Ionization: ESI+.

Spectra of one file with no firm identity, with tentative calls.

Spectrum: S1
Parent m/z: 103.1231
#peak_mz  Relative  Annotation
58.0650  201  C3H8N+
70.0649  31
72.0807  999  C4H10N+
86.0604  75
ID: C5H15N2+; most likely C5H14N2 as [M+H]+. No structure assigned.

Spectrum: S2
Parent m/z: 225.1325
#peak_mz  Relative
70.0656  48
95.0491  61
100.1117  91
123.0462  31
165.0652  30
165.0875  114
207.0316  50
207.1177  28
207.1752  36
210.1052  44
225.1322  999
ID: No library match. No confident formula. Fragments with one fitting formula: 100.1117 C6H14N+, 95.0491 C6H7O+, 70.0656 C4H8N+. Commonly read as 70.0656 (proline immonium), though other structures fit.

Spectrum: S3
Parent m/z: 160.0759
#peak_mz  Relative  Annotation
63.0325  6
118.9734  7
132.0804  49  C9H10N+
160.0756  999  precursor
ID: C10H10NO+; most likely C10H9NO as [M+H]+. No structure assigned.

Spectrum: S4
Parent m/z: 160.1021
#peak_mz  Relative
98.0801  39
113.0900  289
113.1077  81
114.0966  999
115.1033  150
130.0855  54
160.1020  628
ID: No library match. No confident formula. Losses from the precursor: CH2O2 to 114.0966. Fragments with one fitting formula: 113.1077 C6H13N2+.

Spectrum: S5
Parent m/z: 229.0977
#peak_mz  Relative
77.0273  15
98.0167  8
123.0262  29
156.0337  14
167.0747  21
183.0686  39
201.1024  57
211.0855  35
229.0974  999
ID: Ion formula C13H13N2O2+; adduct and structure open.

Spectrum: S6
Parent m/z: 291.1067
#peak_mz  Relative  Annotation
57.0335  43  C3H5O+
73.0291  48  C3H5O2+
119.0850  39
123.0811  48  C8H11O+
131.0079  26
154.0474  999  C5H9NNaO3+
162.0499  96
163.1125  61
178.0588  29
183.1166  33
184.8889  34
198.9742  33
206.1164  37
222.9768  42
249.1369  47
274.0781  66
291.1053  57  precursor
ID: [M+Na]+ of C11H16N4O4, probably N-Acetyl-L-carnosine, CC(=O)NCCC(=O)NC(Cc1cnc[nH]1)C(=O)O.
Ranked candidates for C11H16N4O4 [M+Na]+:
  0.78 N-Acetyl-L-carnosine, CC(=O)NCCC(=O)NC(Cc1cnc[nH]1)C(=O)O
  0.22 none of these

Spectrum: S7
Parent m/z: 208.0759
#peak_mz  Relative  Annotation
107.0715  21
108.0578  39
118.0488  20
122.9897  25
125.0595  36
150.1120  32
180.0806  999  C13H10N+
190.1226  21
208.0757  539  precursor
ID: C14H10NO+; most likely C14H9NO as [M+H]+. No structure assigned.

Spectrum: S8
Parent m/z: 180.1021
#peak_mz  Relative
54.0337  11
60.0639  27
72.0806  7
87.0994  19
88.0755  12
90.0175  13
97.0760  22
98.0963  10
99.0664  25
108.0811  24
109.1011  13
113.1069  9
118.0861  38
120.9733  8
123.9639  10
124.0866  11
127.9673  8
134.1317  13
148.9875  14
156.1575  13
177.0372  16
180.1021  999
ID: Ion formula C10H14NO2+; adduct and structure open.

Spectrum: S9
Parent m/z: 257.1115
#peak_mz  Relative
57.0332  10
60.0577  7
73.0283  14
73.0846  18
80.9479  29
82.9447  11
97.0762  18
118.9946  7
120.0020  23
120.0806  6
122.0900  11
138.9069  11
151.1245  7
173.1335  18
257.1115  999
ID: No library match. No confident formula. Fragments with one fitting formula: 120.0806 C8H10N+, 97.0762 C5H9N2+, 73.0283 C3H5O2+, 57.0332 C3H5O+. Commonly read as 120.0806 (phenylalanine immonium), though other structures fit.

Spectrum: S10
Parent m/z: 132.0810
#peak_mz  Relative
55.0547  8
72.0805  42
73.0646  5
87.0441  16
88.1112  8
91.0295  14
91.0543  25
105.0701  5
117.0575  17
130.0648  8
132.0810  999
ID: Ion formula C9H10N+; adduct and structure open.

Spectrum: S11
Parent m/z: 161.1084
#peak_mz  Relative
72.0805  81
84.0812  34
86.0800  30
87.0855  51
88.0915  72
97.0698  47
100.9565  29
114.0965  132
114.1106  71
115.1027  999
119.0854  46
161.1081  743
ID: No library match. No confident formula. Losses from the precursor: CH2O2 to 115.1027.

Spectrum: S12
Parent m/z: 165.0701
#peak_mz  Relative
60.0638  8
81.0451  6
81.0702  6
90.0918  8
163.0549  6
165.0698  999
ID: Best ion formula, uncertain: C13H9+.

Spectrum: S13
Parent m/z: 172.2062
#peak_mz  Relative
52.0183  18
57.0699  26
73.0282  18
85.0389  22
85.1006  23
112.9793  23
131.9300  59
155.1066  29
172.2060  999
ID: Ion formula C11H26N+; adduct and structure open.

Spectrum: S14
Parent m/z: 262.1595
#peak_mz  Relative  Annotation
54.0337  271  C3H4N+
66.9485  66
70.0650  353  C4H8N+
74.0962  128  C4H12N+
75.0995  80
81.0443  80
82.0522  152
83.0609  75
89.0596  262
97.0765  98
115.0562  135
122.0960  111  C8H12N+
123.0805  58
133.0857  122
134.0895  82
153.0700  236  C12H9+
177.1117  83
191.0858  60  C15H11+
216.0934  295  C17H12+•
229.1011  80
231.1170  999  C18H15+
262.1594  472  precursor
ID: C19H20N+; most likely C19H19N as [M+H]+. No structure assigned.
Ranked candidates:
  0.43 Norcyclobenzaprine, CNCCC=C1c2ccccc2C=Cc2ccccc21 as [M+H]+
  0.05 E-10-Hydroxynortriptyline, CNCCC=C1c2ccccc2CC(O)c2ccccc21 as [M+H-H2O]+
  0.52 none of these

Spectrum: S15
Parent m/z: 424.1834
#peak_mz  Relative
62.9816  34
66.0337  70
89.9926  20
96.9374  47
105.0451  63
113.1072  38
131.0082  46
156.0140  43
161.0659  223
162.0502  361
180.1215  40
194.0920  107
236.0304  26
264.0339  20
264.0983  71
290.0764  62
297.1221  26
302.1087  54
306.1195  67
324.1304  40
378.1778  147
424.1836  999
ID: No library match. No confident formula. Losses from the precursor: CH2O2 to 378.1778. Fragments with one fitting formula: 113.1072 C6H13N2+, 105.0451 C6H5N2+, 66.0337 C4H4N+.

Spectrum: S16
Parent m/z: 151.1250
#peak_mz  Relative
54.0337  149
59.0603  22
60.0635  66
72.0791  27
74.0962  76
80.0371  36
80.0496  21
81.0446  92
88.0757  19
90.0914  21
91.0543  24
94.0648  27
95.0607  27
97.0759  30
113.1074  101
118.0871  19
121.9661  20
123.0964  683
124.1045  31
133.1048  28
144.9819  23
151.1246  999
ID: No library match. No confident formula. Fragments with one fitting formula: 74.0962 C4H12N+.

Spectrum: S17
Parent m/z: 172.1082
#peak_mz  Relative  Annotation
70.0653  36  C4H8N+
73.0291  16  C3H5O2+
89.0710  10  C3H9N2O+
90.0741  63
100.0753  20  C5H10NO+
124.0866  34  C6H10N3+
125.0901  43
126.1025  73  C6H12N3+
130.0646  38
141.0659  25  C6H9N2O2+
155.1060  39
172.1079  999  precursor
ID: Best ion formula, uncertain: C7H14N3O2+.

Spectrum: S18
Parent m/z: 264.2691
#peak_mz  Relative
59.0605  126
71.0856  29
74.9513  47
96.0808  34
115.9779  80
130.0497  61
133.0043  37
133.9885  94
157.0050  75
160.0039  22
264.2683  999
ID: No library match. No confident formula. Fragments with one fitting formula: 96.0808 C6H10N+, 71.0856 C5H11+, 59.0605 C2H7N2+.

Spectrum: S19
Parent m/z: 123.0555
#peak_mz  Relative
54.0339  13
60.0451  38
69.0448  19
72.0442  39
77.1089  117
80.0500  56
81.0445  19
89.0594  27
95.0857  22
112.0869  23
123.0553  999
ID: Ion formula C6H7N2O+; adduct and structure open.

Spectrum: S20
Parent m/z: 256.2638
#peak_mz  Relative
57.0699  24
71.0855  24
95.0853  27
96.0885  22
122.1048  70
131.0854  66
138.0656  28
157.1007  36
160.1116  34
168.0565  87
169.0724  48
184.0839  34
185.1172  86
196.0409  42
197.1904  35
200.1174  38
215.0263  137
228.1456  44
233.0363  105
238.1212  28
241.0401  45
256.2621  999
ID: Best ion formula, uncertain: C16H34NO+.

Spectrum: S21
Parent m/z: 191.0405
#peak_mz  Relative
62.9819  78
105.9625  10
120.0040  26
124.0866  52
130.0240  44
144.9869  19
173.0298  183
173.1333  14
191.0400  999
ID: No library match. No confident formula. Losses from the precursor: H2O to 173.0298.

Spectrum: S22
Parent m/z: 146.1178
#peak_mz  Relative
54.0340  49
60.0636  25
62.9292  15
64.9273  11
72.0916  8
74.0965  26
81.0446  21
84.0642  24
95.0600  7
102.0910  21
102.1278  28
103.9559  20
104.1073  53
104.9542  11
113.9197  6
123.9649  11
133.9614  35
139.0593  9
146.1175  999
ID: Ion formula C7H16NO2+; adduct and structure open.
